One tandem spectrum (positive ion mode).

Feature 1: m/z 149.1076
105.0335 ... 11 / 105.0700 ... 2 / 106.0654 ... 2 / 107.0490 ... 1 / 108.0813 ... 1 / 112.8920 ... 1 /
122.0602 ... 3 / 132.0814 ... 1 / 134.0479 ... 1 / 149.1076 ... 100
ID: Ion formula probably C9H13N2+. May be an in-source fragment. Eluted at 61 s.

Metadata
Organism: Homo sapiens
Acquired on: Q Exactive
Treatment: hydrogen peroxide bleaching
Method: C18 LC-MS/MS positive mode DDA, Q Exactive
Material: tooth crown (enamel and dentin)
Data set: phase 3 300 human teeth samples
Tags: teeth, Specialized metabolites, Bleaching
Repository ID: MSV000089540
